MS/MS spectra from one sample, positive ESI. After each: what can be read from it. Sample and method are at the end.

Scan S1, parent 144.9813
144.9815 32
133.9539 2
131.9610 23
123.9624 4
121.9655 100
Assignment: Reads as inorganic or metal-containing ion. It comes off at 14.0 min.

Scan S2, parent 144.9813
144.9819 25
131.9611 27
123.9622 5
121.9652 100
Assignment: Reads as inorganic or metal-containing ion. It comes off at 14.0 min.

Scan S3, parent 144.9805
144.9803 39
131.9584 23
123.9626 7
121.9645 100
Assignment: Reads as inorganic or metal-containing ion. It comes off at 14.0 min.

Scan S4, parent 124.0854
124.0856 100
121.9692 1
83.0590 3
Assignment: Likely formula C4H11N3 ([M+Na]+, ion C4H11N3Na+). This scan alone may not settle the call. It comes off at 14.0 min.

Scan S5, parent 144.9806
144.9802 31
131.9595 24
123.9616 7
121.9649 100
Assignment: Reads as inorganic or metal-containing ion. This scan alone may not settle the call. It comes off at 14.0 min.

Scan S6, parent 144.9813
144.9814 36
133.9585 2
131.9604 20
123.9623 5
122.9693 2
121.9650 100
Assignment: Reads as inorganic or metal-containing ion. It comes off at 14.1 min.

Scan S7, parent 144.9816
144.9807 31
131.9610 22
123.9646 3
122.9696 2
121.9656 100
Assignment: Reads as inorganic or metal-containing ion. It comes off at 14.1 min.

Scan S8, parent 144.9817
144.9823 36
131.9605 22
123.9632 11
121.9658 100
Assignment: Reads as inorganic or metal-containing ion. It comes off at 14.1 min.

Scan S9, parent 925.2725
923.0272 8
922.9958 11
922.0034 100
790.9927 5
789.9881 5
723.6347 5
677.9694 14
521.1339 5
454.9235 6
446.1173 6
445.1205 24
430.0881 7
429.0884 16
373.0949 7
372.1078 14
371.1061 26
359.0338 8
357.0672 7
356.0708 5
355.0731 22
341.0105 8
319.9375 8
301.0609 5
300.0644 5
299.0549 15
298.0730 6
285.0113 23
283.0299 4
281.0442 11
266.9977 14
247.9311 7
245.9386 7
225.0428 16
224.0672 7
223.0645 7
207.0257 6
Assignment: Reads as siloxane background ion. This scan alone may not settle the call. It comes off at 14.1 min.

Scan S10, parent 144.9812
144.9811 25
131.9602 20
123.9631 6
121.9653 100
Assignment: Reads as inorganic or metal-containing ion. It comes off at 14.1 min.

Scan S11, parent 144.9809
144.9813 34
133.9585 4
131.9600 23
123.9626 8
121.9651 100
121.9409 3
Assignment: Reads as inorganic or metal-containing ion. It comes off at 14.1 min.

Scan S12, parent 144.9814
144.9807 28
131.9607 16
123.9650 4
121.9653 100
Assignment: Reads as inorganic or metal-containing ion. It comes off at 14.1 min.

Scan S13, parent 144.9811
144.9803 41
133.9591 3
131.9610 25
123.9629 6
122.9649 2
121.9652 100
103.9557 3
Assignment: Reads as inorganic or metal-containing ion. It comes off at 14.1 min.

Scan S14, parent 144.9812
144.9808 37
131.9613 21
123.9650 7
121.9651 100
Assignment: Reads as inorganic or metal-containing ion. It comes off at 14.1 min.

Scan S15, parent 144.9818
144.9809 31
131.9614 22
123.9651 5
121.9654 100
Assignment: Reads as inorganic or metal-containing ion. It comes off at 14.1 min.

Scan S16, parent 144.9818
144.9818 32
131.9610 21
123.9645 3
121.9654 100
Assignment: Reads as inorganic or metal-containing ion. It comes off at 14.2 min.

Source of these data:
Mass spectrometer: maXis 4G
Sample: run type: blank
Study: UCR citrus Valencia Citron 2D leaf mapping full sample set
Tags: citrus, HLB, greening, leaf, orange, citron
